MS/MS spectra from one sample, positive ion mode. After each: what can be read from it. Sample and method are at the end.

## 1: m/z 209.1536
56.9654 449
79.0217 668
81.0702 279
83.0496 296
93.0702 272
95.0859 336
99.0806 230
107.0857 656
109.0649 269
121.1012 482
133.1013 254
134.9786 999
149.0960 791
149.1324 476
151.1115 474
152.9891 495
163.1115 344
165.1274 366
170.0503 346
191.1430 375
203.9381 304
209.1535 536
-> Low-mass fragments fit 149.1324 C11H17+, 107.0857 C8H11+, 99.0806 C6H11O+, 95.0859 C7H11+, 93.0702 C7H9+, 83.0496 C5H7O+, 81.0702 C6H9+. Formula: undetermined. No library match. It comes off at 2.2 min.

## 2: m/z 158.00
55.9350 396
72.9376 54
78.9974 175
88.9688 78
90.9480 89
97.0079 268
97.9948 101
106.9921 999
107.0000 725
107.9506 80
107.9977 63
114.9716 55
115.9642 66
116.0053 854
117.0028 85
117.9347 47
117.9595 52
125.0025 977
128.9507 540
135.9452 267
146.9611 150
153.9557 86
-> Reads as iron adduct ion (FeC3H11O2Na+). It comes off at 2.2 min.

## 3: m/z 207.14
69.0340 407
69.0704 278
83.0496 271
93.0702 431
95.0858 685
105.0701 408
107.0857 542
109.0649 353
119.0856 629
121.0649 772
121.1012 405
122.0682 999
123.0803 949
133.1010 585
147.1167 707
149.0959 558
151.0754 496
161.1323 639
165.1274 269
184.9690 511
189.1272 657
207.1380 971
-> Low-mass fragments fit 119.0856 C9H11+, 109.0649 C7H9O+, 107.0857 C8H11+, 105.0701 C8H9+, 95.0858 C7H11+, 93.0702 C7H9+, 83.0496 C5H7O+, 69.0704 C5H9+, 69.0340 C4H5O+. Formula: undetermined. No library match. It comes off at 2.2 min.

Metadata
Organism: Euphorbiaceae
MS platform: Q-Exactive Plus
Preparation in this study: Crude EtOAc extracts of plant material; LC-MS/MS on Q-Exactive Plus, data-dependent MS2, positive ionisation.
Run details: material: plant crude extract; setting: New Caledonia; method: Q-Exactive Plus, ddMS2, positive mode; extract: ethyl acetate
Project: New Caledonian Euphorbiaceae part2
Accession: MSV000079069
